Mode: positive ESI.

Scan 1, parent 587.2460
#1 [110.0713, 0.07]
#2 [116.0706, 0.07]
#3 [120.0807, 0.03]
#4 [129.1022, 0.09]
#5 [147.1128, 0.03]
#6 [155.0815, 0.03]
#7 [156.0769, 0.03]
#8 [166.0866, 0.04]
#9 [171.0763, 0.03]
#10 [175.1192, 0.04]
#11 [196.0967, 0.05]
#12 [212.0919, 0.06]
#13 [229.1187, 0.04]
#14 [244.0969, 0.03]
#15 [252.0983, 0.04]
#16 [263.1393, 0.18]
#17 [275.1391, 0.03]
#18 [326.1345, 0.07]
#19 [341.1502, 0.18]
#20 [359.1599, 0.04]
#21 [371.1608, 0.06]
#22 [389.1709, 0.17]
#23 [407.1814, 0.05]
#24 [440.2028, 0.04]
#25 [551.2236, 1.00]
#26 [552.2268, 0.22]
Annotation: Neutral losses: 2 H2O to 551.2236, C12H20O10 to 263.1393. Fragments with one fitting formula: 129.1022 C6H13N2O+, 116.0706 C5H10NO2+, 110.0713 C5H8N3+. Tentative formulas, best first: C27H35N6O9+ (score 0.33, explains 92%). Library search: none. RT = 126 s

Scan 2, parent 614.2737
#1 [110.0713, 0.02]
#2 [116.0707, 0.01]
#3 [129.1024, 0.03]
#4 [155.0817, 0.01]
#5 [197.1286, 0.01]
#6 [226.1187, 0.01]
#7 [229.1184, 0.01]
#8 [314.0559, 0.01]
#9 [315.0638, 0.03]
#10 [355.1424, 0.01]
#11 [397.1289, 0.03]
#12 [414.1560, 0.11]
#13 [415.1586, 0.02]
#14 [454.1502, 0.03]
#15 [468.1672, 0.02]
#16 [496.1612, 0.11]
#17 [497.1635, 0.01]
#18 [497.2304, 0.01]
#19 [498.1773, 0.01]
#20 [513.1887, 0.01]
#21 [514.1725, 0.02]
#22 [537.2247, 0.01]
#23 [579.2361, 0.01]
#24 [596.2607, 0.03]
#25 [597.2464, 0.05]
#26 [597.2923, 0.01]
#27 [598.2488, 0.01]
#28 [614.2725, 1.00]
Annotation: Neutral losses: NH3 to 597.2464. Fragments with one fitting formula: 155.0817 C7H11N2O2+, 129.1024 C6H13N2O+, 116.0707 C5H10NO2+, 110.0713 C5H8N3+. Commonly read as 110.0713 (histidine immonium), though other structures fit. Tentative formulas, best first: C32H36N7O6+ (score 0.09, explains 89%). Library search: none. RT = 95 s

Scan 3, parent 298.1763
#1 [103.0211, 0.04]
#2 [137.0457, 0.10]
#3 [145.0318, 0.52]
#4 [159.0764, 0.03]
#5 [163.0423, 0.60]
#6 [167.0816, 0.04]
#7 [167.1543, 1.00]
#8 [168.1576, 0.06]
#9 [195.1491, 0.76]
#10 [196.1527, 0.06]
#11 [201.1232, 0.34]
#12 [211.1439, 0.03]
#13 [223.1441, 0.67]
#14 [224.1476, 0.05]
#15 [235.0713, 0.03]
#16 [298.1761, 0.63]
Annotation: Best ion formula, uncertain: C14H24N3O4+. RT = 85 s.
Assigned peaks: 298.1761 C14H24N3O4+ (precursor) | 223.1441 C12H19N2O2+ loss of C2H5NO2 | 201.1232 C9H17N2O3+ loss of C5H7NO | 195.1491 C11H19N2O+ | 167.1543 C10H19N2+ | 167.0816 C8H11N2O2+

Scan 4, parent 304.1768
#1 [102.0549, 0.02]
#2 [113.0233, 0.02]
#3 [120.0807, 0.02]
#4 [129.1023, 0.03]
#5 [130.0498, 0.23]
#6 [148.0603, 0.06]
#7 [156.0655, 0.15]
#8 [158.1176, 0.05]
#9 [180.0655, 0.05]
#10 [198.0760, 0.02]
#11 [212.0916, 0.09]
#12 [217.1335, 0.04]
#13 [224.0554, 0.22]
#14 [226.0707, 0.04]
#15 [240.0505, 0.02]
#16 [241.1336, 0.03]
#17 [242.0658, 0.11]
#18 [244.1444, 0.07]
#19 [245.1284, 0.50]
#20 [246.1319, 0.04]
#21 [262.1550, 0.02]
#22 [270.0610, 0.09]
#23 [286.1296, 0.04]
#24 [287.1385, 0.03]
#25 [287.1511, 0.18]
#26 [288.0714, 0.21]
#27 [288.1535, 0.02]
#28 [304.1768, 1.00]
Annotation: Ion formula C15H22N5O2+; adduct and structure open. A better scan would help confirm this. RT = 87 s

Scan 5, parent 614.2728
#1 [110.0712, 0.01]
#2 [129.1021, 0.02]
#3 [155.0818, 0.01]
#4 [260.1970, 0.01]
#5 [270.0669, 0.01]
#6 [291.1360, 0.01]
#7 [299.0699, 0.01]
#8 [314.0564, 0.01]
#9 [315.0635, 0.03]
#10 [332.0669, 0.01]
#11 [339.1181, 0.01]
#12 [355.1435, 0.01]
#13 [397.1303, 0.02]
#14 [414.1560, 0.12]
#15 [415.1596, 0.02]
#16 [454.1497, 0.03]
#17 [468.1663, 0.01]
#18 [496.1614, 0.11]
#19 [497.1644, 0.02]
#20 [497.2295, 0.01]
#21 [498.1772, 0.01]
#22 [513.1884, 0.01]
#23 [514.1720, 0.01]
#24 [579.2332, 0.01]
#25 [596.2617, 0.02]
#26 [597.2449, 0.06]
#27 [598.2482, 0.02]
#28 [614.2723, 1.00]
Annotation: Neutral losses: NH3 to 597.2449, H2O to 596.2617. Fragments with one fitting formula: 155.0818 C7H11N2O2+, 129.1021 C6H13N2O+, 110.0712 C5H8N3+. Tentative formulas, best first: C32H36N7O6+ (score 0.13, explains 87%). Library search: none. RT = 85 s

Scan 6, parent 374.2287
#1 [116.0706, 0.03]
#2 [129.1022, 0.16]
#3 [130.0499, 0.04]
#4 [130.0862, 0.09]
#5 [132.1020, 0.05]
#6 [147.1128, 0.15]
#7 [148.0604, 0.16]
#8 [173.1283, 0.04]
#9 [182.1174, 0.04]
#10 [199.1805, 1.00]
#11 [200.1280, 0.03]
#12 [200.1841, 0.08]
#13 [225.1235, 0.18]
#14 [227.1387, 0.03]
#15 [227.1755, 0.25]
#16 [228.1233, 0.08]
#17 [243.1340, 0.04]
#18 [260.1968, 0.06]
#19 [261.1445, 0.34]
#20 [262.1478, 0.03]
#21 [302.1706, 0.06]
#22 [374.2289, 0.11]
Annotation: [M+H]+ of C17H31N3O6; a weak lead is Leu-Ile-Glu, CCC(C)C(NC(=O)C(N)CC(C)C)C(=O)NC(CCC(=O)O)C(=O)O or something close to it. RT = 84 s.
Ranked candidates for C17H31N3O6 [M+H]+: Leu-Leu-Glu, CC(C)CC(N)C(=O)NC(CC(C)C)C(=O)NC(CCC(=O)O)C(=O)O 0.15 | Ile-Ile-Glu, CCC(C)C(N)C(=O)NC(C(=O)NC(CCC(=O)O)C(=O)O)C(C)CC 0.06 | Ile-Leu-Glu, CCC(C)C(N)C(=O)NC(CC(C)C)C(=O)NC(CCC(=O)O)C(=O)O 0.04 | Leu-Ile-Glu, CCC(C)C(NC(=O)C(N)CC(C)C)C(=O)NC(CCC(=O)O)C(=O)O 0.03 | other 0.72
Assigned peaks: 374.2289 C17H32N3O6+ (precursor) | 302.1706 C13H24N3O5+ loss of C4H8O | 261.1445 C11H21N2O5+ | 260.1968 C12H26N3O3+ | 228.1233 C11H18NO4+ | 227.1755 C12H23N2O2+ | 225.1235 C11H17N2O3+ | 199.1805 C11H23N2O+ | 148.0604 C5H10NO4+ | 147.1128 C6H15N2O2+ | 132.1020 C6H14NO2+ | 130.0862 C6H12NO2+ | 129.1022 C6H13N2O+

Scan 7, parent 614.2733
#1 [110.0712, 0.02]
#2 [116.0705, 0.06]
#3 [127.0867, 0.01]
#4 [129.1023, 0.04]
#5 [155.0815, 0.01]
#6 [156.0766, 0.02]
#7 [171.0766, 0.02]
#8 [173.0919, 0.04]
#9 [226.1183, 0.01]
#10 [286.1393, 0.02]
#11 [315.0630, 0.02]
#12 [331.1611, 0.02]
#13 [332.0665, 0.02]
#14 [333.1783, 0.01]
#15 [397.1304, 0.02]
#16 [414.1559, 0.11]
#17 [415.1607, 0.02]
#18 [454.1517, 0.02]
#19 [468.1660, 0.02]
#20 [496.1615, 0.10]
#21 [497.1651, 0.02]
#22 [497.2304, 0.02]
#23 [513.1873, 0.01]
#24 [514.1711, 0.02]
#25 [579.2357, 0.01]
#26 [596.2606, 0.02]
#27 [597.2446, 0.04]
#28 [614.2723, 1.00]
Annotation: Neutral losses: H2O + NH3 to 579.2357. Fragments with one fitting formula: 173.0919 C7H13N2O3+, 171.0766 C7H11N2O3+, 156.0766 C6H10N3O2+, 155.0815 C7H11N2O2+, 129.1023 C6H13N2O+, 127.0867 C6H11N2O+, 116.0705 C5H10NO2+, 110.0712 C5H8N3+. Commonly read as 110.0712 (histidine immonium), though other structures fit. Tentative formulas, best first: C31H40N3O10+ (score 0.20, explains 91%). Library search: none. RT = 101 s

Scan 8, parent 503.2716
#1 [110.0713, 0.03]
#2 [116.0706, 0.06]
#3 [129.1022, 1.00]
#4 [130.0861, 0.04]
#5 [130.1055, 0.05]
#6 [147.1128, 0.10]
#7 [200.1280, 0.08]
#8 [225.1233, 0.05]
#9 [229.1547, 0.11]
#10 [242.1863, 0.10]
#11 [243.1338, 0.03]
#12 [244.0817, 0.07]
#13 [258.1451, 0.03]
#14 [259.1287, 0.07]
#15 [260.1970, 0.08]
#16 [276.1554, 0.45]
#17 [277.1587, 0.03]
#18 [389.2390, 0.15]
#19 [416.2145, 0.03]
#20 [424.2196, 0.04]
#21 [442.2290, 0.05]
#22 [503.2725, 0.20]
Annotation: Likely formula C22H38N4O9 ([M+H]+, ion C22H39N4O9+). RT = 109 s.
Assigned peaks: 503.2725 C22H39N4O9+ (precursor) | 389.2390 C17H33N4O6+ | 276.1554 C11H22N3O5+ | 260.1970 C12H26N3O3+ | 259.1287 C11H19N2O5+ | 244.0817 C10H14NO6+ | 242.1863 C12H24N3O2+ | 229.1547 C11H21N2O3+ | 225.1233 C11H17N2O3+ | 200.1280 C10H18NO3+ | 147.1128 C6H15N2O2+ | 130.0861 C6H12NO2+ | 129.1022 C6H13N2O+ | 116.0706 C5H10NO2+

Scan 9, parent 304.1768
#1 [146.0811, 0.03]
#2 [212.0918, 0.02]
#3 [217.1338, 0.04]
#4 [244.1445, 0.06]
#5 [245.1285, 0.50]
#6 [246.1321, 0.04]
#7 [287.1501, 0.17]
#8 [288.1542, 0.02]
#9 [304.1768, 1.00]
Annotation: [M+H]+ of C15H21N5O2; a weak lead is N=C(N)NCCCC1NC(=O)C(Cc2ccccc2)NC1=O or something close to it. RT = 77 s.
Ranked candidates for C15H21N5O2 [M+H]+: N=C(N)NCCCC1NC(=O)C(Cc2ccccc2)NC1=O 0.66 | other 0.34
Assigned peaks: 304.1768 C15H22N5O2+ (precursor) | 287.1501 C15H19N4O2+ loss of NH3 | 245.1285 C14H17N2O2+ loss of CH5N3 | 244.1445 C14H18N3O+ loss of CH4N2O | 217.1338 C13H17N2O+ loss of C2H5N3O

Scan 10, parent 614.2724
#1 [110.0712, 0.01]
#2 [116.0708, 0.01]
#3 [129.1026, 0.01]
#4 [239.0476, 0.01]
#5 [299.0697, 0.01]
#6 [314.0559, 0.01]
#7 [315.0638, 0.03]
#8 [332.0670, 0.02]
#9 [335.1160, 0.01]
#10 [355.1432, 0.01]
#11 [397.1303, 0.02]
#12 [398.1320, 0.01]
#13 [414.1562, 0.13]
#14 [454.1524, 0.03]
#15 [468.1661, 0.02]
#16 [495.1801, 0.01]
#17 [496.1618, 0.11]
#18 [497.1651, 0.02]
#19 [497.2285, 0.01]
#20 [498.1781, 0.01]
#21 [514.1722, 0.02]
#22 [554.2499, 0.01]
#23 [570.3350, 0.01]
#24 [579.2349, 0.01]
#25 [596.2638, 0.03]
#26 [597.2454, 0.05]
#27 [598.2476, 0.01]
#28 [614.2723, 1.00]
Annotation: Neutral losses: NH3 to 597.2454, H2O to 596.2638, H2O + NH3 to 579.2349, C2H4O2 to 554.2499. Tentative formulas, best first: C29H37FN7O7+ (score 0.88, explains 96%); C32H36N7O6+ (score 0.12, explains 91%). Under C29H37FN7O7+: peaks explained: 597.2454 C29H34FN6O7+, 596.2638 C29H35FN7O6+, 579.2349 C29H32FN6O6+, 514.1722 C24H25FN5O7+, 498.1781 C24H25FN5O6+, 496.1618 C24H23FN5O6+, 468.1661 C26H22N5O4+, 454.1524 C22H21FN5O5+, 397.1303 C20H18FN4O4+, 335.1160 C15H16FN4O4+, 129.1026 C6H13N2O+, 116.0708 C5H10NO2+, 110.0712 C5H8N3+. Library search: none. RT = 79 s

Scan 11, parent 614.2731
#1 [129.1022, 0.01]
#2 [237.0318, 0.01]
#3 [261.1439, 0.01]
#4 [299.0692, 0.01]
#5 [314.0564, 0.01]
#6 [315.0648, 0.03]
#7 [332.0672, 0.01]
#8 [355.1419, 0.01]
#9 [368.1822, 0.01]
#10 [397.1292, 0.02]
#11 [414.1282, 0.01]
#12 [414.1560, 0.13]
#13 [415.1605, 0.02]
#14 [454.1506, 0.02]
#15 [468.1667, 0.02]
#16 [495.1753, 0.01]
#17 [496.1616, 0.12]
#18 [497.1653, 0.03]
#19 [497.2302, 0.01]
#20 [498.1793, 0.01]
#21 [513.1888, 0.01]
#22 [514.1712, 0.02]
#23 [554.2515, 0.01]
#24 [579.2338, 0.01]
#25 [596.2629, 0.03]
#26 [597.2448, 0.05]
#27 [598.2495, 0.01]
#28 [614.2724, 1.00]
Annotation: Neutral losses: H2O to 596.2629. Fragments with one fitting formula: 129.1022 C6H13N2O+. Tentative formulas, best first: C31H40N3O10+ (score 0.14, explains 92%). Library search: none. RT = 69 s

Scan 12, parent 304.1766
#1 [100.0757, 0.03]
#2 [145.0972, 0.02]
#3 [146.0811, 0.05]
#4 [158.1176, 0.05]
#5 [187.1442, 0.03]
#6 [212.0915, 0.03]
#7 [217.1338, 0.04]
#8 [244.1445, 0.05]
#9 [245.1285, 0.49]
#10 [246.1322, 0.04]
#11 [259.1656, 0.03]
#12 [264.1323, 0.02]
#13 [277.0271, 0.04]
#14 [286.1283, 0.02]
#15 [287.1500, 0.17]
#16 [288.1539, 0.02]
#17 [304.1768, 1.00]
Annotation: [M+H]+ of C15H21N5O2; a weak lead is N=C(N)NCCCC1NC(=O)C(Cc2ccccc2)NC1=O or something close to it. RT = 72 s.
Ranked candidates for C15H21N5O2 [M+H]+: N=C(N)NCCCC1NC(=O)C(Cc2ccccc2)NC1=O 0.64 | other 0.36
Assigned peaks: 304.1768 C15H22N5O2+ (precursor) | 287.1500 C15H19N4O2+ loss of NH3 | 245.1285 C14H17N2O2+ loss of CH5N3 | 244.1445 C14H18N3O+ loss of CH4N2O | 217.1338 C13H17N2O+ loss of C2H5N3O | 187.1442 C9H19N2O2+ | 158.1176 C8H16NO2+ | 100.0757 C5H10NO+

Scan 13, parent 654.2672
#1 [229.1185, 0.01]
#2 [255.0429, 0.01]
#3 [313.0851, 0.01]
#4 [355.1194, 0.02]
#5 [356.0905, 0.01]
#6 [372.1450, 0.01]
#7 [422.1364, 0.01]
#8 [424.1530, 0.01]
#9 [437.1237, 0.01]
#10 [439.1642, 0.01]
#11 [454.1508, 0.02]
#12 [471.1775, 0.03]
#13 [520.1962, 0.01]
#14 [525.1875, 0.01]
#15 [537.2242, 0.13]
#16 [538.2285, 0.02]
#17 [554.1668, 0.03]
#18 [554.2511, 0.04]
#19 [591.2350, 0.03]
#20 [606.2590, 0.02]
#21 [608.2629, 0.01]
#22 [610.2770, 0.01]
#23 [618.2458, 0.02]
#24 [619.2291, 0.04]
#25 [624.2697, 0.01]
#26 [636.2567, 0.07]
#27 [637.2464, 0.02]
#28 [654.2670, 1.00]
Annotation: Neutral losses: H2O to 636.2567, H2O + NH3 to 619.2291, 2 H2O to 618.2458, CH2O2 to 608.2629. Tentative formulas, best first: C33H40N3O11+ (score 0.13, explains 95%). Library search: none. RT = 119 s

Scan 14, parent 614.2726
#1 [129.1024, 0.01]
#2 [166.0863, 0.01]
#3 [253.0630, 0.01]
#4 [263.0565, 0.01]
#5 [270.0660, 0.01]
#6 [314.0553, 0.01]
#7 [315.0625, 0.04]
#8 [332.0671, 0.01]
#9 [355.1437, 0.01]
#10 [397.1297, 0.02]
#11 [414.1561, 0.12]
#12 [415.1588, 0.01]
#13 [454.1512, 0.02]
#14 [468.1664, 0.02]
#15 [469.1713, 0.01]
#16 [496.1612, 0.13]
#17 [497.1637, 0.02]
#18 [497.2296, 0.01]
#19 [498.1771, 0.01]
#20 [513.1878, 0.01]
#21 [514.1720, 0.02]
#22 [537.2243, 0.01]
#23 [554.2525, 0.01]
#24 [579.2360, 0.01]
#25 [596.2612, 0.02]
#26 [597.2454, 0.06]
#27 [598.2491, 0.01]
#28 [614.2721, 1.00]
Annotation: Neutral losses: NH3 to 597.2454, H2O to 596.2612. Fragments with one fitting formula: 129.1024 C6H13N2O+. Tentative formulas, best first: C31H40N3O10+ (score 0.23, explains 89%); C32H36N7O6+ (score 0.09, explains 92%). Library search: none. RT = 74 s

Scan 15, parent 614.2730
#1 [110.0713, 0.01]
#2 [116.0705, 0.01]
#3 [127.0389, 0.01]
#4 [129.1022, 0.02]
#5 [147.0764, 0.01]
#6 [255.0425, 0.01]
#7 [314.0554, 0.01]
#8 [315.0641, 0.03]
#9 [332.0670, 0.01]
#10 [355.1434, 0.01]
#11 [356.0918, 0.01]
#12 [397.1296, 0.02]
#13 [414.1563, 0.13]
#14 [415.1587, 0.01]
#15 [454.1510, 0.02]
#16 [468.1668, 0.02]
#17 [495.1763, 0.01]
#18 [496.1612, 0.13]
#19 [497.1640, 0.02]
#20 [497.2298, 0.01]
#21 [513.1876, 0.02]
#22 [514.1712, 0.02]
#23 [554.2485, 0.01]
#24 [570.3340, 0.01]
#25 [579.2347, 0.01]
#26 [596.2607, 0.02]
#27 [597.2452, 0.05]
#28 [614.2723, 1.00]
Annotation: Neutral losses: NH3 to 597.2452. Fragments with one fitting formula: 147.0764 C5H11N2O3+, 129.1022 C6H13N2O+, 127.0389 C6H7O3+, 116.0705 C5H10NO2+, 110.0713 C5H8N3+. Tentative formulas, best first: C31H40N3O10+ (score 0.13, explains 96%). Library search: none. RT = 90 s

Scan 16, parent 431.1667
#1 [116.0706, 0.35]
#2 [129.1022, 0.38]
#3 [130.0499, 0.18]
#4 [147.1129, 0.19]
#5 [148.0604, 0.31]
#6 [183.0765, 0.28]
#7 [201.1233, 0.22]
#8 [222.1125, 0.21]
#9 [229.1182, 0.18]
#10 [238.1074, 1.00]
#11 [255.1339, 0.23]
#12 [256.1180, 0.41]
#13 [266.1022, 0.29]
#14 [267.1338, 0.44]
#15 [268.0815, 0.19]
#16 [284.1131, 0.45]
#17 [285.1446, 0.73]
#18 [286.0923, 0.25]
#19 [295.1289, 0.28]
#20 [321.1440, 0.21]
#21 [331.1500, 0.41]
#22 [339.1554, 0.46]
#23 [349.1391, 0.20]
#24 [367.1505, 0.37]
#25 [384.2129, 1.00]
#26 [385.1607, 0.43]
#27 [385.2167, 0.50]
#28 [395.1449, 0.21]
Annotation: Best ion formula, uncertain: C18H27N2O10+. RT = 118 s.
Assigned peaks: 395.1449 C18H23N2O8+ loss of 2 H2O | 385.1607 C17H25N2O8+ loss of CH2O2 | 367.1505 C17H23N2O7+ loss of CH2O2 + H2O | 349.1391 C17H21N2O6+ loss of CH6O4 | 339.1554 C16H23N2O6+ loss of C2H4O4 | 331.1500 C14H23N2O7+ | 321.1440 C16H21N2O5+ | 295.1289 C14H19N2O5+ | 286.0923 C12H16NO7+ | 285.1446 C13H21N2O5+ | 284.1131 C13H18NO6+ | 268.0815 C12H14NO6+ | 267.1338 C13H19N2O4+ | 266.1022 C13H16NO5+ | 256.1180 C12H18NO5+ | 255.1339 C12H19N2O4+ | 238.1074 C12H16NO4+ | 229.1182 C10H17N2O4+ | 222.1125 C12H16NO3+ | 201.1233 C9H17N2O3+ | 183.0765 C8H11N2O3+ | 148.0604 C5H10NO4+ | 147.1129 C6H15N2O2+ | 130.0499 C5H8NO3+ | 129.1022 C6H13N2O+ | 116.0706 C5H10NO2+

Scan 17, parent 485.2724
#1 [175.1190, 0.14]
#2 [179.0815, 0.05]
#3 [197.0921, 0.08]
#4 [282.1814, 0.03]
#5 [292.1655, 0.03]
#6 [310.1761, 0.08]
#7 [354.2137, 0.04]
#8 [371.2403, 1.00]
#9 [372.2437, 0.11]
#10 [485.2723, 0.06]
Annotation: No confident formula. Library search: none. RT = 118 s

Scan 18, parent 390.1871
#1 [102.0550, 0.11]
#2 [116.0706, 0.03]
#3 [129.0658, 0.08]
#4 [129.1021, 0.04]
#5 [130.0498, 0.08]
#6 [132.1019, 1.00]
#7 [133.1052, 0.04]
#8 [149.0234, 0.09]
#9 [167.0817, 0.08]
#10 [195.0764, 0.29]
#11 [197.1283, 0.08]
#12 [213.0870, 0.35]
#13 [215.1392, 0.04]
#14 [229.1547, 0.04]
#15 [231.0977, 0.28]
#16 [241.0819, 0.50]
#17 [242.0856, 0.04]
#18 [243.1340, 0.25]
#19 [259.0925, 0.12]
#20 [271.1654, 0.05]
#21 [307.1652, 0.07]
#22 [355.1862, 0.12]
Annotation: [M+H]+ of C16H27N3O8; a weak lead is Glu-Ile-Glu, CCC(C)C(NC(=O)C(N)CCC(=O)O)C(=O)NC(CCC(=O)O)C(=O)O or something close to it. RT = 75 s.
Assigned peaks: 271.1654 C13H23N2O4+ | 259.0925 C10H15N2O6+ | 243.1340 C11H19N2O4+ | 241.0819 C10H13N2O5+ | 231.0977 C9H15N2O5+ | 229.1547 C11H21N2O3+ | 213.0870 C9H13N2O4+ | 197.1283 C10H17N2O2+ | 195.0764 C9H11N2O3+ | 167.0817 C8H11N2O2+ | 149.0234 C8H5O3+ | 132.1019 C6H14NO2+ | 130.0498 C5H8NO3+ | 129.0658 C5H9N2O2+ | 102.0550 C4H8NO2+

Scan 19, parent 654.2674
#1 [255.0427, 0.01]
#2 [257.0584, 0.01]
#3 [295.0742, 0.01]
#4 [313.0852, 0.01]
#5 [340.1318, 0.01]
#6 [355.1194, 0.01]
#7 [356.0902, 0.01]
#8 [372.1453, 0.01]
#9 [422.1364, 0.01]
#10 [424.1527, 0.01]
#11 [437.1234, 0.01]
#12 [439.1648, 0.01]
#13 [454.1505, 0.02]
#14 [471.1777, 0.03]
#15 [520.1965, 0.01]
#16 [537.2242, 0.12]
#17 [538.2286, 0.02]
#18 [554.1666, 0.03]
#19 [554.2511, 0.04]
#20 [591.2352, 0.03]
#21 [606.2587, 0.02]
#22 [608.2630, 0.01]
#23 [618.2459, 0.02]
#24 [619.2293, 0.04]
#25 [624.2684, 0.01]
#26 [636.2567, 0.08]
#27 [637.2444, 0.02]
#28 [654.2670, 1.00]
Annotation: Neutral losses: H2O to 636.2567, H2O + NH3 to 619.2293, 2 H2O to 618.2459, CH2O2 to 608.2630. Tentative formulas, best first: C33H40N3O11+ (score 0.18, explains 95%); C34H44N3O6S2+ (score 0.09, explains 95%). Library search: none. RT = 125 s

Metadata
Sample origin: Streptomyces sp. CF386
Instrument: Q Exactive
Extract: methanol-water (1:1)
Method: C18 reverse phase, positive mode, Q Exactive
Medium: R2A
Strain: Streptomyces sp. CF386
Material: culture supernatant
Dataset: Populus trees 153 microbial isolates
Repository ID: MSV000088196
